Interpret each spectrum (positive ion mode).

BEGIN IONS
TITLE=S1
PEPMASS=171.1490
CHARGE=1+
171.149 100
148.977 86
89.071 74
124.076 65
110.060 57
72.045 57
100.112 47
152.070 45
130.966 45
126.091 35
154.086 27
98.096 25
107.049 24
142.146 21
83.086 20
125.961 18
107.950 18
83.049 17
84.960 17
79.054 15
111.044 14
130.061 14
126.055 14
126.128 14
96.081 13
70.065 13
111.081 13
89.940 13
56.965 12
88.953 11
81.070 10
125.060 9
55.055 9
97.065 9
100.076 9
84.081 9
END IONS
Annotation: Composition C9H19N2O+; not identified further. A better scan would help confirm this. Elutes at 48 s.

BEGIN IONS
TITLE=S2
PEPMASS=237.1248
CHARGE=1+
137.107 100 C8H13N2+ (loss of C4H4O3)
101.060 94 C5H9O2+ (loss of C7H8N2O)
121.065 57 C8H9O+ (loss of C4H8N2O2)
132.048 54
148.112 51 C10H14N+ (loss of C2H3NO3)
175.123 51 C11H15N2+ (loss of CH2O3)
237.124 49 precursor
55.055 47 C4H7+ (loss of C8H10N2O3)
192.079 38 C11H12O3+•
84.081 36 C5H10N+ (loss of C7H7NO3)
123.091 30 C7H11N2+ (loss of C5H6O3)
86.060 26 C4H8NO+ (loss of C8H9NO2)
174.058 25
72.081 21 C4H10N+ (loss of C8H7NO3)
213.923 20
116.070 20 C5H10NO2+ (loss of C7H7NO)
83.049 19 C5H7O+ (loss of C7H10N2O2)
220.146 17
58.066 16 C3H8N+ (loss of C9H9NO3)
70.065 16 C4H8N+ (loss of C8H9NO3)
138.055 15 C7H8NO2+ (loss of C5H9NO)
86.097 14 C5H12N+ (loss of C7H5NO3)
220.095 14
192.064 13
152.070 12 C8H10NO2+ (loss of C4H7NO)
133.032 12
98.060 11 C5H8NO+ (loss of C7H9NO2)
178.072 11
138.111 11
123.055 10 C6H7N2O+ (loss of C6H10O2)
135.091 10 C8H11N2+ (loss of C4H6O3)
192.102 10 C11H14NO2+ (loss of CH3NO)
194.079 10
158.096 10 C11H12N+ (loss of CH5NO3)
118.086 10 C5H12NO2+ (loss of C7H5NO)
129.102 9 C6H13N2O+ (loss of C6H4O2)
END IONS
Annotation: C12H17N2O3+; most likely C12H16N2O3 as [M+H]+. No structure assigned. Elutes at 48 s.

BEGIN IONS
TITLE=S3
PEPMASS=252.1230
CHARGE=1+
148.112 100 C10H14N+ (loss of C3H4O4)
84.081 51 C5H10N+ (loss of C8H8O4)
252.120 40 precursor
104.107 34 C5H14NO+ (loss of C8H4O3)
234.112 31 C13H16NO3+ (loss of H2O)
136.062 31
162.077 30
112.076 30 C6H10NO+ (loss of C7H8O3)
114.066 28
192.051 23
116.070 19 C5H10NO2+ (loss of C8H8O2)
101.060 19 C5H9O2+ (loss of C8H9NO2)
192.101 17 C11H14NO2+ (loss of C2H4O2)
134.060 16 C8H8NO+ (loss of C5H10O3)
70.065 15 C4H8N+ (loss of C9H10O4)
206.066 14
140.070 14 C7H10NO2+ (loss of C6H8O2)
86.096 13 C5H12N+ (loss of C8H6O4)
138.052 13
216.101 12 C13H14NO2+ (loss of 2 H2O)
55.055 12 C4H7+ (loss of C9H11NO4)
188.056 12
83.049 11 C5H7O+ (loss of C8H11NO3)
82.065 11 C5H8N+ (loss of C8H10O4)
234.062 11
235.110 10
72.081 9 C4H10N+ (loss of C9H8O4)
208.097 9 C11H14NO3+ (loss of C2H4O)
98.060 8 C5H8NO+ (loss of C8H10O3)
137.045 8
120.081 8 C8H10N+ (loss of C5H8O4)
57.070 8 C4H9+ (loss of C9H9NO4)
233.092 8
191.081 8
95.060 8
71.086 7 C5H11+ (loss of C8H7NO4)
END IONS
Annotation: C13H18NO4+; most likely C13H17NO4 as [M+H]+. No structure assigned. Elutes at 48 s.

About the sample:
Sample origin: Mus musculus
Instrument: Q Exactive
Study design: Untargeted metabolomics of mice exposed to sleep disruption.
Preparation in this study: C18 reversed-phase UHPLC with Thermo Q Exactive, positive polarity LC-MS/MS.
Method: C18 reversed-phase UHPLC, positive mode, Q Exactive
Strain: C57BL/6N
Treatment: sleep disruption (group not specified)
Study: ONR MouseStudy
Keywords: Sleep disruption
